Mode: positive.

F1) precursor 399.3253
(69.0701,12) C5H9+; (72.0810,20); (81.0699,50) C6H9+; (83.0855,16) C6H11+; (85.0284,24) C4H5O2+; (93.0698,20) C7H9+; (95.0854,63) C7H11+; (97.1011,19) C7H13+; (105.0699,17) C8H9+; (107.0855,32) C8H11+; (109.1012,41) C8H13+; (118.0862,23); (119.0855,21) C9H11+; (121.1012,37) C9H13+; (123.1168,17) C9H15+; (133.1013,25) C10H13+; (135.1169,50) C10H15+; (145.1012,11) C11H13+; (147.1168,43) C11H15+; (149.1325,31) C11H17+; (159.1166,15) C12H15+; (161.1323,51) C12H17+; (163.1480,19) C12H19+; (175.1481,35) C13H19+; (187.1481,12) C14H19+; (189.1639,28) C14H21+; (201.1638,21) C15H21+; (203.1795,25) C15H23+; (215.1793,38) C16H23+; (229.1948,13) C17H25+; (243.2102,19) C18H27+; (257.2258,16) C19H29+; (263.1998,11) C17H27O2+; (289.2153,11) C19H29O2+; (317.2466,15) C21H33O2+; (399.3255,100) precursor.
ID: C27H43O2+; most likely C27H46O4 as [M+H-2H2O]+. No structure assigned. Eluted at 323 s.
Candidates, with the chance of each: 21% 3beta,7beta-Dihydroxy-5beta-cholestan-26-oic acid, CC(CCCC(C)C1CCC2C3C(O)CC4CC(O)CCC4(C)C3CCC12C)C(=O)O as [M+H-2H2O]+ | 20% 3-hydroxy-5-cholestenoic acid, CC(CCCC(C)C1CCC2C3CC=C4CC(O)CCC4(C)C3CCC12C)C(=O)O as [M+H-H2O]+ | 59% none of these

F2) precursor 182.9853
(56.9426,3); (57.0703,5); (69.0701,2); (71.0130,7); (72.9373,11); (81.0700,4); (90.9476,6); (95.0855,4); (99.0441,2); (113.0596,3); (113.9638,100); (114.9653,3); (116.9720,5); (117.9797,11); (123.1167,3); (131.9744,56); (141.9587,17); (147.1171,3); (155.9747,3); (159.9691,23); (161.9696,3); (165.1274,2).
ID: Reads as inorganic or metal-containing ion. Eluted at 325 s.

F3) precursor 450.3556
(60.0812,17); (67.0551,16) C5H7+; (69.0701,23) C5H9+; (74.0239,20); (81.0700,45) C6H9+; (83.0857,19) C6H11+; (85.0285,100) C4H5O2+; (93.0699,22) C7H9+; (95.0854,50) C7H11+; (105.0711,17) C8H9+; (107.0855,24) C8H11+; (109.1023,36) C8H13+; (119.0857,32) C9H11+; (121.1015,26) C9H13+; (133.1028,17); (135.1168,27) C10H15+; (145.1031,23); (147.1168,25) C11H15+; (149.1344,17); (159.1192,19); (161.1325,25) C12H17+; (165.0934,17); (166.0556,23); (175.1481,18) C13H19+; (189.1643,21) C14H21+; (201.1669,17); (218.1538,28) C14H20NO+; (355.2621,20) C24H35O2+; (357.2791,18) C24H37O2+; (388.2850,18) C24H38NO3+; (397.3098,88) C27H41O2+; (398.3136,27); (399.3253,89); (415.3220,38) C27H43O3+; (447.3552,17); (450.3587,35) precursor.
ID: Tentative composition C27H48NO4+. Eluted at 318 s.

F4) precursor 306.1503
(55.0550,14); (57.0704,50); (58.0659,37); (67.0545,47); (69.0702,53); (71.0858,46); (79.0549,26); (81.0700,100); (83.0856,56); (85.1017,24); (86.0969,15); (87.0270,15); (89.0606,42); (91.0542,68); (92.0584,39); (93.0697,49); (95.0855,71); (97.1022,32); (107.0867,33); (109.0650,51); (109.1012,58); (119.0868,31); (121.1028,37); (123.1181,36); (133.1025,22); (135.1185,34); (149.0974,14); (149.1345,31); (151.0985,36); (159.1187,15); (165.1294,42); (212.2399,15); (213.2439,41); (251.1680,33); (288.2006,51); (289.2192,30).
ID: Low-mass fragments fit 149.0974 C10H13O+, 133.1025 C10H13+, 123.1181 C9H15+, 119.0868 C9H11+, 109.1012 C8H13+, 107.0867 C8H11+, 97.1022 C7H13+, 95.0855 C7H11+, 93.0697 C7H9+, 91.0542 C7H7+, 89.0606 C4H9O2+, 86.0969 C5H12N+, 85.1017 C6H13+, 83.0856 C6H11+, 81.0700 C6H9+, 79.0549 C6H7+, 71.0858 C5H11+, 69.0702 C5H9+, 67.0545 C5H7+, 58.0659 C3H8N+, 57.0704 C4H9+, 55.0550 C4H7+. Candidate ion formulas, none certain: C20H20NO2+ 0.19. Eluted at 313 s.

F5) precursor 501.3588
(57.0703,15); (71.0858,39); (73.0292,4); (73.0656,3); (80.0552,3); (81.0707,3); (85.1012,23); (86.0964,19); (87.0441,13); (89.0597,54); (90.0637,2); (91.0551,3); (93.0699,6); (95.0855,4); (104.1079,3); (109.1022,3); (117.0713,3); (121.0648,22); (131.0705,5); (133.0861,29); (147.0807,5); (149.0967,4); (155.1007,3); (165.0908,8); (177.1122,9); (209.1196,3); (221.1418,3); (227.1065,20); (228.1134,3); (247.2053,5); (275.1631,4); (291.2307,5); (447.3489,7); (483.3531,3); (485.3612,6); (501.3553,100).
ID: Low-mass fragments fit 95.0855 C7H11+, 93.0699 C7H9+, 91.0551 C7H7+, 89.0597 C4H9O2+, 87.0441 C4H7O2+, 86.0964 C5H12N+, 85.1012 C6H13+, 81.0707 C6H9+, 73.0292 C3H5O2+, 71.0858 C5H11+, 57.0703 C4H9+. Eluted at 320 s.

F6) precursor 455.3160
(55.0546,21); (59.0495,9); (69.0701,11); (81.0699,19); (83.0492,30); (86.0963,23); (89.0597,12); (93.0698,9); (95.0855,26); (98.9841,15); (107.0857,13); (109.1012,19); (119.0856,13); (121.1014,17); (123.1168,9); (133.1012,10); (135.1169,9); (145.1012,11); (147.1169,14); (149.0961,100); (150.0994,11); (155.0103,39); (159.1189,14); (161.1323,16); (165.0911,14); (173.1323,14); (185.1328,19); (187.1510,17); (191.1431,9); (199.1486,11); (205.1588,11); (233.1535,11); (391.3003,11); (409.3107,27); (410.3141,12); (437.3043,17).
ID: Neutral losses: H2O to 437.3043, CH2O2 to 409.3107, CH2O2 + H2O to 391.3003. Low-mass fragments fit 173.1323 C13H17+, 161.1323 C12H17+, 147.1169 C11H15+, 145.1012 C11H13+, 135.1169 C10H15+, 133.1012 C10H13+, 123.1168 C9H15+, 121.1014 C9H13+, 119.0856 C9H11+, 109.1012 C8H13+, 107.0857 C8H11+, 95.0855 C7H11+, 93.0698 C7H9+, 89.0597 C4H9O2+, 86.0963 C5H12N+, 81.0699 C6H9+, 69.0701 C5H9+, 59.0495 C3H7O+, 55.0546 C4H7+. Eluted at 321 s.

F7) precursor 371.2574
(81.0699,11) C6H9+; (90.0549,7); (93.0698,8) C7H9+; (95.0854,12) C7H11+; (97.0648,9) C6H9O+; (105.0698,6) C8H9+; (107.0855,12) C8H11+; (109.1012,7) C8H13+; (119.0855,8) C9H11+; (121.1012,12) C9H13+; (133.1013,9) C10H13+; (135.1169,12) C10H15+; (145.1012,9) C11H13+; (147.1169,11) C11H15+; (149.0961,19) C10H13O+; (149.1324,7) C11H17+; (153.0910,5) C9H13O2+; (157.1011,6) C12H13+; (159.1167,15) C12H15+; (161.0960,11) C11H13O+; (161.1322,9) C12H17+; (163.1116,6) C11H15O+; (173.1324,8) C13H17+; (175.1118,10) C12H15O+; (175.1480,9) C13H19+; (199.1483,10) C15H19+; (211.1483,5) C16H19+; (213.1636,7) C16H21+; (217.1585,11) C15H21O+; (235.1689,42) C15H23O2+; (236.1723,8); (319.2412,5); (337.2516,13); (353.2467,11) C24H33O2+; (355.2627,43); (371.2577,100) precursor.
ID: The ion is C24H35O3+. Eluted at 315 s.

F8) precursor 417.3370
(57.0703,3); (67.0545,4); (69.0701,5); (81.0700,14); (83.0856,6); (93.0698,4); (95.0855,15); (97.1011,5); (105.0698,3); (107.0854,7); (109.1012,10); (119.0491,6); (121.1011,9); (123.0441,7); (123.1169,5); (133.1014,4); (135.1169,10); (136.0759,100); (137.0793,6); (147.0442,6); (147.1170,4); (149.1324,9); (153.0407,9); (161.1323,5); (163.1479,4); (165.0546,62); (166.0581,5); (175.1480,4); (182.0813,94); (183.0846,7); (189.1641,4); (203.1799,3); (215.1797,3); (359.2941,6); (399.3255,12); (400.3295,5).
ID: The ion is C27H45O3+. Much of the strong signal is not assigned to this ion. Eluted at 325 s.

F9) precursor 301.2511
(67.0545,8) C5H7+; (71.0494,9) C4H7O+; (81.0699,25) C6H9+; (83.0856,11) C6H11+; (91.0541,7) C7H7+; (93.0698,13) C7H9+; (95.0854,27) C7H11+; (105.0698,14) C8H9+; (107.0855,22) C8H11+; (109.1012,22) C8H13+; (119.0856,14) C9H11+; (121.1012,17) C9H13+; (123.1168,13) C9H15+; (131.0857,11) C10H11+; (133.1013,18) C10H13+; (135.1169,38) C10H15+; (145.1012,13) C11H13+; (147.1168,30) C11H15+; (149.0961,12) C10H13O+; (149.1324,19) C11H17+; (159.1168,13) C12H15+; (161.1323,23) C12H17+; (163.1480,9) C12H19+; (173.1325,21) C13H17+; (175.1481,16) C13H19+; (180.1018,6); (187.1481,14) C14H19+; (189.1638,18) C14H21+; (201.1639,19) C15H21+; (213.1639,6) C16H21+; (227.1792,10) C17H23+; (255.2103,9) C19H27+; (257.2258,13) C19H29+; (283.2411,100) C21H31+; (284.2446,32); (301.2507,47) precursor.
ID: Tentative composition C21H33O+. Eluted at 325 s.
Candidates for C21H32O [M+H]+, with the chance of each: 10% Allylestrenol, C=CCC1(O)CCC2C3CCC4=CCCCC4C3CCC21C | 90% none of these

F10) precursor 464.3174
(67.0545,9) C5H7+; (69.0701,9) C5H9+; (81.0700,19) C6H9+; (83.0856,10) C6H11+; (84.0808,9) C5H10N+; (93.0699,8) C7H9+; (95.0854,20) C7H11+; (97.1011,6) C7H13+; (98.9841,7) H4O4P+; (107.0855,10) C8H11+; (109.1012,12) C8H13+; (121.1012,9) C9H13+; (126.0220,28); (133.1011,6) C10H13+; (135.1168,9) C10H15+; (149.0961,52) C10H13O+; (149.1345,7); (150.0994,10); (155.0104,8) C3H8O5P+; (171.0803,10) C12H11O+; (173.0210,7) C3H10O6P+; (175.1481,7) C13H19+; (201.1641,15) C15H21+; (208.0638,7); (215.1792,10) C16H23+; (218.1537,12) C14H20NO+; (239.1066,8); (292.2990,100) C20H38N+; (293.3023,26); (310.3094,62) C20H40NO+; (311.3124,18); (339.2675,6) C17H40O4P+; (390.2758,8) C20H41NO4P+; (446.3033,23) C23H45NO5P+; (447.3127,7); (464.3196,35).
ID: A weak lead: LPE O-18:2, C23H46NO6P, [M+H]+. A better scan would help confirm this. Eluted at 319 s.

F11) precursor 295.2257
(55.0547,17) C4H7+; (57.0703,16) C4H9+; (67.0545,45) C5H7+; (69.0701,38) C5H9+; (71.0857,25) C5H11+; (79.0543,31) C6H7+; (81.0335,24) C5H5O+; (81.0699,55) C6H9+; (83.0491,13) C5H7O+; (83.0856,19) C6H11+; (85.1012,13) C6H13+; (91.0541,21) C7H7+; (93.0698,50) C7H9+; (95.0491,31) C6H7O+; (95.0854,42) C7H11+; (97.1011,15) C7H13+; (99.0804,19) C6H11O+; (105.0698,23) C8H9+; (107.0855,38) C8H11+; (109.1012,32) C8H13+; (119.0856,22) C9H11+; (121.1012,28) C9H13+; (123.1168,14) C9H15+; (125.0961,18) C8H13O+; (133.1013,29) C10H13+; (135.1169,26) C10H15+; (147.1168,24) C11H15+; (149.1326,16) C11H17+; (151.1117,57) C10H15O+; (161.1322,24) C12H17+; (165.1273,15) C11H17O+; (179.1429,28) C12H19O+; (231.2104,14) C17H27+; (277.2154,100) C18H29O2+; (278.2229,27); (278.2509,12).
ID: C18H31O3+; most likely C18H30O3 as [M+H]+. No structure assigned. Eluted at 321 s.

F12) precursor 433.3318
(81.0699,32) C6H9+; (83.0857,14) C6H11+; (89.0597,22); (93.0698,14) C7H9+; (95.0854,35) C7H11+; (97.1011,20) C7H13+; (105.0699,17) C8H9+; (107.0856,26) C8H11+; (109.1012,34) C8H13+; (119.0857,30) C9H11+; (121.1011,17) C9H13+; (123.1170,13) C9H15+; (131.0855,12) C10H11+; (133.0860,14); (133.1013,19) C10H13+; (135.1169,19) C10H15+; (145.1012,24) C11H13+; (147.1171,22) C11H15+; (149.0961,24) C10H13O+; (149.1323,17) C11H17+; (159.1166,24) C12H15+; (161.1324,23) C12H17+; (173.1349,14); (175.1484,14) C13H19+; (199.1481,15) C15H19+; (201.1641,15) C15H21+; (213.1640,15) C16H21+; (218.1537,23); (227.1799,15) C17H23+; (241.1952,15) C18H25+; (271.2051,16) C19H27O+; (379.2993,27) C27H39O+; (397.3098,100) C27H41O2+; (398.3133,36); (399.3250,21); (415.3211,26) C27H43O3+.
ID: Tentatively trihydroxycholestanoic acid, CC(CCCC(C)C1CCC2C3C(O)CC4CC(O)CCC4(C)C3CC(O)C12C)C(=O)O or a related isomer (C27H46O5, [M+H-H2O]+). Eluted at 317 s.
Candidates, with the chance of each: 5% 3beta,4beta-dihydroxycholest-5-en-26-oate, CC(CCCC(C)C1CCC2C3CC=C4C(O)C(O)CCC4(C)C3CCC12C)C(=O)O as [M+H]+ | 4% trihydroxycholestanoic acid, CC(CCCC(C)C1CCC2C3C(O)CC4CC(O)CCC4(C)C3CC(O)C12C)C(=O)O as [M+H-H2O]+ | 3% CC(CCCC(C)C1CC(O)C2C3C(O)CC4CC(O)CCC4(C)C3CCC12C)C(=O)O as [M+H-H2O]+ | 3% CC(CCCC(C)C1C(O)CC2C3C(O)CC4CC(O)CCC4(C)C3CCC21C)C(=O)O as [M+H-H2O]+ | 85% none of these

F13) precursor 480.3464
(60.0811,5) C3H10N+; (86.0964,28) C5H12N+; (104.1069,100) C5H14NO+; (105.1102,3); (124.9999,15) C2H6O4P+; (165.0909,6) C10H13O2+; (181.0260,9) C5H10O5P+; (184.0733,22) C5H15NO4P+; (240.0991,6) C8H19NO5P+; (480.3450,20) precursor.
ID: Tentative composition C24H51NO6P+. A better scan would help confirm this. Eluted at 317 s.

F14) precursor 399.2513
(55.0546,21) C4H7+; (57.0703,39) C4H9+ from *CCCC; (60.0812,12); (69.0701,14) C5H9+; (81.0699,41) C6H9+; (83.0856,30) C6H11+; (85.0284,100) C4H5O2+; (93.0698,18) C7H9+; (95.0855,50) C7H11+; (97.1013,15) C7H13+; (101.0960,23) C6H13O+ from *CCOCCCC; (105.0698,15) C8H9+; (107.0854,26) C8H11+; (109.1012,38) C8H13+; (119.0855,20) C9H11+; (121.1013,27) C9H13+; (123.1168,18) C9H15+; (133.1013,23) C10H13+; (135.1170,32) C10H15+; (137.0457,11); (145.1012,13) C11H13+; (147.1188,32); (149.1324,23) C11H17+; (159.1166,19) C12H15+; (161.1323,34) C12H17+; (175.1482,19) C13H19+; (189.1638,15) C14H21+; (199.0731,50) C6H16O5P+; (201.1637,15) C15H21+; (203.1800,16) C15H23+; (215.1795,25) C16H23+; (299.1612,21) C12H28O6P+ from *OP(=O)(OCCOCCCC)OCCOCCCC; (365.2824,33); (383.2984,15); (383.3373,18); (399.2487,11) precursor.
ID: [M+H]+ of C18H39O7P, probably Tri(butoxyethyl)phosphate, CCCCOCCOP(=O)(OCCOCCCC)OCCOCCCC. Eluted at 322 s.
Candidates for C18H39O7P [M+H]+, with the chance of each: 84% Tri(butoxyethyl)phosphate, CCCCOCCOP(=O)(OCCOCCCC)OCCOCCCC | 16% none of these

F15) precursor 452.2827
(57.0703,3); (67.0545,4); (69.0702,8) C5H9+; (74.0061,25) C2H4NS+; (81.0700,24) C6H9+; (83.0856,5) C6H11+; (89.0596,3); (92.0164,4); (93.0698,8) C7H9+; (95.0855,20) C7H11+; (97.1011,3); (105.0699,3); (107.0855,11) C8H11+; (109.1012,17) C8H13+; (119.0856,4) C9H11+; (120.0115,19) C3H6NO2S+; (120.9955,7) C3H5O3S+; (121.1012,12) C9H13+; (123.1168,7) C9H15+; (133.1012,4); (135.1170,9) C10H15+; (137.1327,3); (138.0221,15) C3H8NO3S+; (147.1169,5) C11H15+; (149.1326,10) C11H17+; (161.1323,5) C12H17+; (162.0218,100) C5H8NO3S+; (163.0253,6); (163.1480,5) C12H19+; (180.0324,11) C5H10NO4S+; (203.1795,3); (280.2989,3); (357.2782,10) C24H37O2+; (399.3257,11); (400.3295,5); (447.3470,4).
ID: [M+H]+ of C25H41NO4S; best candidate, uncertain: CC(=O)NC(CS(=O)CC=C(C)CCC=C(C)CCC=C(C)CCC=C(C)C)C(=O)O. Eluted at 323 s.
Candidates for C25H41NO4S [M+H]+, with the chance of each: 52% CC(=O)NC(CS(=O)CC=C(C)CCC=C(C)CCC=C(C)CCC=C(C)C)C(=O)O | 48% none of these

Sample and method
Source: Mus musculus
Acquired on: Q-Exactive
Preparation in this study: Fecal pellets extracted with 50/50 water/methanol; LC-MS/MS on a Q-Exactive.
Run details: treatment: room air control; extract: 50/50 water/methanol; genotype: LDLR knockout; setting: On counter; material: feces; medium: high-fat diet; latitude and longitude as deposited: 32.84 N, 117.26 W; time: collection 3; cage: 4; dose: 8 weeks
Data set: Mouse Fecal Metabolites
Tags: Mouse, Fecal, Feces
